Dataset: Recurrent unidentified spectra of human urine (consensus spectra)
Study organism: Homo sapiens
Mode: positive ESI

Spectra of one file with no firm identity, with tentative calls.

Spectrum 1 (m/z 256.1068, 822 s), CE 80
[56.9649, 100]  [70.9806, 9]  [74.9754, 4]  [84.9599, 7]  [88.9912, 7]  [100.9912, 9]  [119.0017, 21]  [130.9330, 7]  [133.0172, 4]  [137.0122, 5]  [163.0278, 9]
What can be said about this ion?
Likely calcium adduct ion: CaC7H22NO6+.

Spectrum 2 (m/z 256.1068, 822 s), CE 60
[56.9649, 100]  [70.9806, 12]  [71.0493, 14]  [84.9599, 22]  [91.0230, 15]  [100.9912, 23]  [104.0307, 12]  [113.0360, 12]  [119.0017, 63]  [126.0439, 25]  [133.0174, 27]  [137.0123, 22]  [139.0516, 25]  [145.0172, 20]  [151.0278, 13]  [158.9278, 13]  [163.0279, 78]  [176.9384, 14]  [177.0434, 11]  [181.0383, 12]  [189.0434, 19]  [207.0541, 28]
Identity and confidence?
Likely calcium adduct ion: CaC7H22NO6+.

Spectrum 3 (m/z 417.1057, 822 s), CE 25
[119.0607, 6] [C7H7N2+]  [170.0095, 9] [C7H8NS2+]  [255.0824, 5]  [288.0627, 100] [C14H14N3S2+]  [417.1054, 31] [C19H21N4O3S2+ precursor]
Best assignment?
Likely formula C19H20N4O3S2 ([M+H]+, ion C19H21N4O3S2+).
Structure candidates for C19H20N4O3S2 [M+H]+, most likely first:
  CC(=O)NC(CSc1ccnc(CSc2nc3ccccc3[nH]2)c1C)C(=O)O (in silico): 0.11
  other: 0.89

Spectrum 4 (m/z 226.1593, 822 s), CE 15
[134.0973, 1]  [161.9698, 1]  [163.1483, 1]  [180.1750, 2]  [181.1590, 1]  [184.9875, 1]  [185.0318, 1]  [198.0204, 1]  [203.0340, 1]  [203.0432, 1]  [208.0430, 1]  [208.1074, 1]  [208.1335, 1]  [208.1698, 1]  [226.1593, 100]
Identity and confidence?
Ion formula probably C16H20N+. This spectrum alone may not be enough to confirm it.

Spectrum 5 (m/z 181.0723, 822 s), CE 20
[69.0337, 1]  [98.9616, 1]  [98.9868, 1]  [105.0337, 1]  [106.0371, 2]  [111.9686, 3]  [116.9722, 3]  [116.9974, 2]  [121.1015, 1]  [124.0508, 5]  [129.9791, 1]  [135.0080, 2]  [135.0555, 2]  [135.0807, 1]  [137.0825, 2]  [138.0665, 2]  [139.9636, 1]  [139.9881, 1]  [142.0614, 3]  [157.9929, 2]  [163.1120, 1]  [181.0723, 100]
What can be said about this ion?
Likely formula C7H8N4O2 ([M+H]+, ion C7H9N4O2+).

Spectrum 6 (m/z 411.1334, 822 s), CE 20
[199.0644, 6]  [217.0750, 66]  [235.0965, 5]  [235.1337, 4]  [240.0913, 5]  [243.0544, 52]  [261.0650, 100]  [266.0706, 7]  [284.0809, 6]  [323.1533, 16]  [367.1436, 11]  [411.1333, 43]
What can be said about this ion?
Likely metal adduct ion.

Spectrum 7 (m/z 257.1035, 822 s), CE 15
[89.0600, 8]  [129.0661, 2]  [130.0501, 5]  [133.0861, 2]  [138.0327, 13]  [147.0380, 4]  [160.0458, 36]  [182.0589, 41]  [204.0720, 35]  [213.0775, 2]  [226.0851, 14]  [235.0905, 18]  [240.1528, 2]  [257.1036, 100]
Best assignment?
Ion formula C13H13N4O2+; adduct and structure open. This scan alone may not settle the call.

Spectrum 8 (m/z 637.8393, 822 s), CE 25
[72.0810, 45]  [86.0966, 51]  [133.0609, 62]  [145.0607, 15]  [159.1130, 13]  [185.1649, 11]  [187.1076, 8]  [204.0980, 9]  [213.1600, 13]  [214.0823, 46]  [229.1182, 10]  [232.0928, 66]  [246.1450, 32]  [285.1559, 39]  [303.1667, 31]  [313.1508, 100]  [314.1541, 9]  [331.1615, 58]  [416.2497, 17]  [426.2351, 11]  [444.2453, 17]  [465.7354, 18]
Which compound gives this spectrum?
Low-mass fragments fit 159.1130 C7H15N2O2+, 145.0607 C5H9N2O3+, 86.0966 C5H12N+, 72.0810 C4H10N+. Often a marker: 86.0966 (leucine or isoleucine immonium); isomers are possible.

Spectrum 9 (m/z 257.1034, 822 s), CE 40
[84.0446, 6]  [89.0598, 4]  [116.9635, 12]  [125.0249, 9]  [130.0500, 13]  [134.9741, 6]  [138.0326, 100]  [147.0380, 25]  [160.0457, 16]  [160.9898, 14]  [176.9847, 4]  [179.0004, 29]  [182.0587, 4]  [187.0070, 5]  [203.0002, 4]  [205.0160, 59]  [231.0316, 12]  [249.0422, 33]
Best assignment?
Likely metal adduct ion.

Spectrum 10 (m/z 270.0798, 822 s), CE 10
[210.0586, 100] [C10H12NO2S+ (C2H4O2 lost)]  [239.1495, 5]  [246.8874, 14]  [247.0474, 7]  [247.8844, 4]  [252.0692, 68] [C12H14NO3S+ (H2O lost)]  [270.0789, 32] [C12H16NO4S+ precursor]
What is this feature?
Ion formula probably C12H16NO4S+.

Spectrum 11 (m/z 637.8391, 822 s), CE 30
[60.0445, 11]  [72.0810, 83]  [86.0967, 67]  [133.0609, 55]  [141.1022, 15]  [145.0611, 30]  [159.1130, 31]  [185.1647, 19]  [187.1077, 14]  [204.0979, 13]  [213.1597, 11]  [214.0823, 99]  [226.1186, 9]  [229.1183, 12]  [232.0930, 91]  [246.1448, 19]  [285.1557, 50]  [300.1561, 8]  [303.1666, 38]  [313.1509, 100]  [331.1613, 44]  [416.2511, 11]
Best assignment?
Low-mass fragments fit 159.1130 C7H15N2O2+, 145.0611 C5H9N2O3+, 141.1022 C7H13N2O+, 86.0967 C5H12N+, 72.0810 C4H10N+, 60.0445 C2H6NO+. Often a marker: 86.0967 (leucine or isoleucine immonium); isomers are possible.

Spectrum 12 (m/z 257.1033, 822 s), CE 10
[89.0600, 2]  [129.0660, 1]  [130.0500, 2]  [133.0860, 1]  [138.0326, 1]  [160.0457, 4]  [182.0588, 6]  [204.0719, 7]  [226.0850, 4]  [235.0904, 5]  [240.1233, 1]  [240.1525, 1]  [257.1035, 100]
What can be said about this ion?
Ion formula C13H13N4O2+; adduct and structure open. This scan alone may not settle the call.

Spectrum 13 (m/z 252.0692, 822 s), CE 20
[200.9189, 5]  [210.0585, 100] [C10H12NO2S+ (C2H2O lost)]  [226.9878, 7]  [228.9136, 15]  [228.9241, 5]  [229.0751, 18]  [247.0857, 4]
What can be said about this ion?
Likely formula C12H13NO3S ([M+H]+, ion C12H14NO3S+). This scan alone may not settle the call.

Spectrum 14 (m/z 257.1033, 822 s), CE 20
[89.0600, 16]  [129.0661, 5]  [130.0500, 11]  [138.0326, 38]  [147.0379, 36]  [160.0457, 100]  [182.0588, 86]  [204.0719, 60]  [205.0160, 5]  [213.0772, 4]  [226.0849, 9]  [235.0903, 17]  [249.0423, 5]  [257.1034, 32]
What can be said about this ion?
Ion formula C13H13N4O2+; adduct and structure open. This scan alone may not settle the call. Much of the strong signal is not assigned to this ion.

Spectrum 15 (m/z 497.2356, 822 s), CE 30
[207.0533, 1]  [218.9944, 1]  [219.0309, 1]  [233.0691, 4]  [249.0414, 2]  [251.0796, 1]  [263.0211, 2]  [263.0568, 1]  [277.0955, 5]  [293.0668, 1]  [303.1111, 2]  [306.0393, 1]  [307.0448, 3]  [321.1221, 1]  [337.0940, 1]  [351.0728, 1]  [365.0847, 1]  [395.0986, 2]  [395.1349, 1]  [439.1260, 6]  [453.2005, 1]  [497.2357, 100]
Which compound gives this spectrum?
Ion formula probably C20H42KO11+. This ion alone may not settle the call.

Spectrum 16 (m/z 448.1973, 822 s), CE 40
[183.0807, 61] [C13H11O+]  [197.0964, 100] [C14H13O+]
Which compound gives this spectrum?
Ion formula probably C23H30NO8+.

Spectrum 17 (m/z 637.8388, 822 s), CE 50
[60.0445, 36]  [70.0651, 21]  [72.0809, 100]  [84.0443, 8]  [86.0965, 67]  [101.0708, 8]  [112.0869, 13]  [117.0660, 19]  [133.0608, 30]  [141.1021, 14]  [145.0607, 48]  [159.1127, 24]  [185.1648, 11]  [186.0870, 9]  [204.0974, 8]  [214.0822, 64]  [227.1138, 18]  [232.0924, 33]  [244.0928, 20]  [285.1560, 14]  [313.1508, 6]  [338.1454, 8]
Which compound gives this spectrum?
Low-mass fragments fit 159.1127 C7H15N2O2+, 145.0607 C5H9N2O3+, 141.1021 C7H13N2O+, 117.0660 C4H9N2O2+, 112.0869 C5H10N3+, 101.0708 C4H9N2O+, 86.0965 C5H12N+, 84.0443 C4H6NO+, 72.0809 C4H10N+, 70.0651 C4H8N+, 60.0445 C2H6NO+. Often a marker: 86.0965 (leucine or isoleucine immonium), 70.0651 (proline immonium); isomers are possible.

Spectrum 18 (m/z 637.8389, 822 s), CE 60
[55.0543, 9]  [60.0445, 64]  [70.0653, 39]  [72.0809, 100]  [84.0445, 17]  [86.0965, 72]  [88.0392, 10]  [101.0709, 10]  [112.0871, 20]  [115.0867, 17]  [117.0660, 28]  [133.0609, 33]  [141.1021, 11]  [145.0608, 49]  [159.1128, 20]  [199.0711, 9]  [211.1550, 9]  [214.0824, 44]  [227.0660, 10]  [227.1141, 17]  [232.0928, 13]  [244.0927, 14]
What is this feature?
Low-mass fragments fit 159.1128 C7H15N2O2+, 145.0608 C5H9N2O3+, 141.1021 C7H13N2O+, 117.0660 C4H9N2O2+, 115.0867 C5H11N2O+, 112.0871 C5H10N3+, 101.0709 C4H9N2O+, 88.0392 C3H6NO2+, 86.0965 C5H12N+, 84.0445 C4H6NO+, 72.0809 C4H10N+, 70.0653 C4H8N+, 60.0445 C2H6NO+, 55.0543 C4H7+. Often a marker: 86.0965 (leucine or isoleucine immonium), 84.0445 (glutamate or glutamine fragment), 70.0653 (proline immonium); isomers are possible.

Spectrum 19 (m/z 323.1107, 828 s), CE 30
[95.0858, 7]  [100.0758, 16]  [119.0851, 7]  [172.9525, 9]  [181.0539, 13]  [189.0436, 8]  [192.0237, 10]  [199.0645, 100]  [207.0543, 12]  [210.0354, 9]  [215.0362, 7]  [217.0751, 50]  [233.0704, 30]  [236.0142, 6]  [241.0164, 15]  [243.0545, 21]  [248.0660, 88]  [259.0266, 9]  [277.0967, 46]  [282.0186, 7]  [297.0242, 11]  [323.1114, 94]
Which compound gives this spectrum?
Low-mass fragments fit 100.0758 C5H10NO+, 95.0858 C7H11+.

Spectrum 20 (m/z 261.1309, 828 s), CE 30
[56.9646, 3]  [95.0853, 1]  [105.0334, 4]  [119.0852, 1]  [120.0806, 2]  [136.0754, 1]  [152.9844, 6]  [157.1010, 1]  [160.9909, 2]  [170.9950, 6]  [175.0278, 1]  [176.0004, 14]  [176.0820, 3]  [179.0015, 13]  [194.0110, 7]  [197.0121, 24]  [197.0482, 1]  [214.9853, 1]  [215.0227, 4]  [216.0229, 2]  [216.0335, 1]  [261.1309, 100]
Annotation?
Low-mass fragments fit 157.1010 C12H13+, 120.0806 C8H10N+, 105.0334 C7H5O+.

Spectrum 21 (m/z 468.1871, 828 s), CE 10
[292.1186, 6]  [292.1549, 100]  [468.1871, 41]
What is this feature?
Losses from the precursor: C6H8O6 to 292.1549. Candidate ion formulas, none certain: C22H30NO10+, score 0.69. Assuming C22H30NO10+: peaks explained: 292.1549 C16H22NO4+, 292.1186 C15H18NO5+.

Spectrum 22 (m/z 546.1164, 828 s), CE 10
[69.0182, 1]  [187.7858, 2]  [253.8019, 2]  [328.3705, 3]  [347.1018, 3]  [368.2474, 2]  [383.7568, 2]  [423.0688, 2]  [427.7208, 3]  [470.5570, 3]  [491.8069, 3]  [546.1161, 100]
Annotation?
Ion formula C22H23F3N3O8S+; adduct and structure open. This scan alone may not settle the call.
